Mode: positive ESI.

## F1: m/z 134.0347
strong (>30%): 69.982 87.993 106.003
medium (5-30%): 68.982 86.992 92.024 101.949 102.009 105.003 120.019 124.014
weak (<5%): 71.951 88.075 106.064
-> Mass differences fit C2H4 to 106.003, C2H6O to 87.993. Fragments with one fitting formula: 92.024 C4H2N3+. Elutes at 1047 s.

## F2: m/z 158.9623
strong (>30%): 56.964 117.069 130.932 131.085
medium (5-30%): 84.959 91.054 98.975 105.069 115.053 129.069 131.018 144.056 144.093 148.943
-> Unassigned. Elutes at 1048 s.

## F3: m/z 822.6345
strong (>30%): 184.073 [C5H15NO4P+]
medium (5-30%): 86.096 [C5H12N+] 124.999 [C2H6O4P+] 185.076
weak (<5%): 60.080 104.106 [C5H14NO+] 146.981
-> Likely the lipid PC O-40:5 (C48H88NO7P, [M+H]+). Elutes at 1048 s.

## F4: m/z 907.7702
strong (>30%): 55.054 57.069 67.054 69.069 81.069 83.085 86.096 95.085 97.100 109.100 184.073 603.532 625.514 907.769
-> Fragments with one fitting formula: 109.100 C8H13+, 97.100 C7H13+, 95.085 C7H11+, 86.096 C5H12N+, 83.085 C6H11+, 81.069 C6H9+, 69.069 C5H9+, 67.054 C5H7+, 57.069 C4H9+, 55.054 C4H7+. Elutes at 1045 s.

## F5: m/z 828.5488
strong (>30%): 86.096 [C5H12N+] 146.981 [C2H5NaO4P+] 184.073 645.484 [C43H65O4+]
medium (5-30%): 57.070 [C4H9+] 67.054 [C5H7+] 69.070 [C5H9+] 71.073 81.069 [C6H9+] 83.085 [C6H11+] 95.085 [C7H11+] 104.106 [C5H14NO+] 109.101 [C8H13+] 124.999
-> Ion C46H80NNaO8P+, likely [M+Na]+ of C46H80NO8P; structure open. Elutes at 1043 s.

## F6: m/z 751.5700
strong (>30%): 86.096 [C5H12N+] 146.981 [C2H5NaO4P+] 569.508 693.499
medium (5-30%): 71.072 87.099 529.516 568.505 [C38H66NO2+]
weak (<5%): 67.054 [C5H7+] 69.069 81.069 [C6H9+] 95.085 184.072 692.495
-> The ion is C41H81N2NaO6P+. Elutes at 1047 s.

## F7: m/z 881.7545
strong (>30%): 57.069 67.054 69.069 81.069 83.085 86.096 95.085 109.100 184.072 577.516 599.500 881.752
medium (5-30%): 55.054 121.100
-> Fragments with one fitting formula: 121.100 C9H13+, 109.100 C8H13+, 95.085 C7H11+, 86.096 C5H12N+, 83.085 C6H11+, 81.069 C6H9+, 69.069 C5H9+, 67.054 C5H7+, 57.069 C4H9+, 55.054 C4H7+. Elutes at 1045 s.

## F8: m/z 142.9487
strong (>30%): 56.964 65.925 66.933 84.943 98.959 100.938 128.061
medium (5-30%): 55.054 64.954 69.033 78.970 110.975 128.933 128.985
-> Mass differences fit C2H2O to 100.938, CO2 to 98.959. Elutes at 1044 s.

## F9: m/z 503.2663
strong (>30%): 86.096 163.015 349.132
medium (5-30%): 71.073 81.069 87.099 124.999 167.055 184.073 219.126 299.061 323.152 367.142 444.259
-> Fragments with one fitting formula: 167.055 C6H7N4O2+, 86.096 C5H12N+, 81.069 C6H9+. Elutes at 1044 s.

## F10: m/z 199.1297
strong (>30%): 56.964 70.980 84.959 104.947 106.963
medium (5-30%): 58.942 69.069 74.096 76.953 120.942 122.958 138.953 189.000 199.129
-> Fragments with one fitting formula: 74.096 C4H12N+. Elutes at 1047 s.

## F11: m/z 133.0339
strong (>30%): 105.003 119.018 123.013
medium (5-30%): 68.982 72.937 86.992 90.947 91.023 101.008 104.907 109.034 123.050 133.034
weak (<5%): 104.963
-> Likely magnesium adduct ion: MgC3H9O4+. Elutes at 1046 s.

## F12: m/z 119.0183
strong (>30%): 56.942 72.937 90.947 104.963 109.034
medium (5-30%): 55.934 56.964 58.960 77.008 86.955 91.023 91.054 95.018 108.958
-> Reads as inorganic or metal-containing ion. Elutes at 1047 s.

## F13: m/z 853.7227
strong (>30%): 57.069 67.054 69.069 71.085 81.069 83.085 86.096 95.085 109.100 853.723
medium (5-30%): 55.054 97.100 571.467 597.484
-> Fragments with one fitting formula: 109.100 C8H13+, 97.100 C7H13+, 95.085 C7H11+, 86.096 C5H12N+, 83.085 C6H11+, 81.069 C6H9+, 71.085 C5H11+, 69.069 C5H9+, 67.054 C5H7+, 57.069 C4H9+, 55.054 C4H7+. Elutes at 1043 s.

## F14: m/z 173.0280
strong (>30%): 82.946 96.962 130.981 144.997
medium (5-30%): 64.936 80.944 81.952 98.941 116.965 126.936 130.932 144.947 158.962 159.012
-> Reads as inorganic or metal-containing ion. A better scan would help confirm this. Elutes at 1048 s.

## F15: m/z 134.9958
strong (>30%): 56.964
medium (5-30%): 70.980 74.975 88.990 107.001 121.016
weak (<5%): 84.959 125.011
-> Likely calcium adduct ion: CaC2H7O4+. Elutes at 1044 s.

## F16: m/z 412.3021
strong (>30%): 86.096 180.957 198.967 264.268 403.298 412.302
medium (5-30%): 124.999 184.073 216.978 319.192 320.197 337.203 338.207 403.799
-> Fragments with one fitting formula: 86.096 C5H12N+. Elutes at 1047 s.

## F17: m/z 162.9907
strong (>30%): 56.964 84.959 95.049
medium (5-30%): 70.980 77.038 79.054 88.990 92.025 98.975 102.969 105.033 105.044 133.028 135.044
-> Likely calcium adduct ion: CaC3H7O5+. Elutes at 1044 s.

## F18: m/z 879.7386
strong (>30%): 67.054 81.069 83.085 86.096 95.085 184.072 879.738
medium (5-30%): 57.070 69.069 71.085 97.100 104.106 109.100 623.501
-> Fragments with one fitting formula: 109.100 C8H13+, 104.106 C5H14NO+, 97.100 C7H13+, 95.085 C7H11+, 86.096 C5H12N+, 83.085 C6H11+, 81.069 C6H9+, 71.085 C5H11+, 69.069 C5H9+, 67.054 C5H7+, 57.070 C4H9+. Possible markers: 104.106 (choline). Elutes at 1047 s.

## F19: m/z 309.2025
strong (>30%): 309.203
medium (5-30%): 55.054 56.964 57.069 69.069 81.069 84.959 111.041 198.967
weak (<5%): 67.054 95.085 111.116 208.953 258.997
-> Ion C16H30NaO4+, likely [M+Na]+ of C16H30O4; structure open. Elutes at 1043 s.

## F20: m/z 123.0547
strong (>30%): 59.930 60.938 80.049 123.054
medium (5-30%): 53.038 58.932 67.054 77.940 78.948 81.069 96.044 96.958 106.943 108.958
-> Nicotinamide, NC(=O)c1cccnc1; C6H6N2O, [M+H]+. No standard was run. Elutes at 1045 s.

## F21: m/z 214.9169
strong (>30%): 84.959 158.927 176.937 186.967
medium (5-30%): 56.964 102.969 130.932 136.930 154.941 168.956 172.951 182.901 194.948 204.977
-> Reads as inorganic or metal-containing ion. Elutes at 1043 s.

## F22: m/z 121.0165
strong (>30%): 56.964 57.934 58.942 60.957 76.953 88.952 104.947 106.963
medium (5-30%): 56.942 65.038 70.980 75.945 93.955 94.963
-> Reads as inorganic or metal-containing ion. Elutes at 1046 s.

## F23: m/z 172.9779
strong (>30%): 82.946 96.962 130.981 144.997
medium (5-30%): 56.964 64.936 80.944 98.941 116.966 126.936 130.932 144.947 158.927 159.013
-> Reads as inorganic or metal-containing ion. Elutes at 1046 s.

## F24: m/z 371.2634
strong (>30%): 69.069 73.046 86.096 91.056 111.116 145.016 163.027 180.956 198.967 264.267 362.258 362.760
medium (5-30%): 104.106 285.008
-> Fragments with one fitting formula: 111.116 C8H15+, 104.106 C5H14NO+, 86.096 C5H12N+, 69.069 C5H9+. Possible markers: 104.106 (choline). Elutes at 1046 s.

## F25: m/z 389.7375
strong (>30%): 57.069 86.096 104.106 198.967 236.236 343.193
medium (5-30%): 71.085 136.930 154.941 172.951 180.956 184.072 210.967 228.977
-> Fragments with one fitting formula: 104.106 C5H14NO+, 86.096 C5H12N+, 71.085 C5H11+, 57.069 C4H9+. Possible markers: 104.106 (choline). Elutes at 1043 s.

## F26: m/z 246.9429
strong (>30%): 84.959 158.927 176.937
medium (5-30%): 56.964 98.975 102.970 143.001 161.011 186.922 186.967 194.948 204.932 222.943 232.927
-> Reads as inorganic or metal-containing ion. Elutes at 1044 s.

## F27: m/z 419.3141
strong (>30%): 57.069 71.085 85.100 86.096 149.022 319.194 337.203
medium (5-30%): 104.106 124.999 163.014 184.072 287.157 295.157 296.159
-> Fragments with one fitting formula: 104.106 C5H14NO+, 86.096 C5H12N+, 85.100 C6H13+, 71.085 C5H11+, 57.069 C4H9+. Elutes at 1047 s.

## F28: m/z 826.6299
strong (>30%): 86.096 [C5H12N+] 184.073 [C5H15NO4P+]
medium (5-30%): 57.069 [C4H9+] 67.054 [C5H7+] 69.069 [C5H9+] 71.072 81.069 [C6H9+] 95.085 [C7H11+] 104.106 [C5H14NO+] 124.999 [C2H6O4P+] 163.015 [C5H8O4P+] 319.194 337.205 502.329
-> Tentative composition C47H89NO8P+. Elutes at 1043 s.

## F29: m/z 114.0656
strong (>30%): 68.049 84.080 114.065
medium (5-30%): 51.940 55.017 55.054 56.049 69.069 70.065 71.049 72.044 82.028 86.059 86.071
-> Ion C4H8N3O+, likely [M+H]+ of C4H7N3O; structure open. Elutes at 1045 s.

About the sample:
Sample origin: Homo sapiens
MS platform: Orbitrap Fusion Lumos
Study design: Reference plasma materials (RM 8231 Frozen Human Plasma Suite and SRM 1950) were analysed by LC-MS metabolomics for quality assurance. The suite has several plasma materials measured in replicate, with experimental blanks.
Method: C18 HSS T3, positive mode
Material: plasma (NIST SRM 1950)
Extract: cold ethanol protein precipitation
Study: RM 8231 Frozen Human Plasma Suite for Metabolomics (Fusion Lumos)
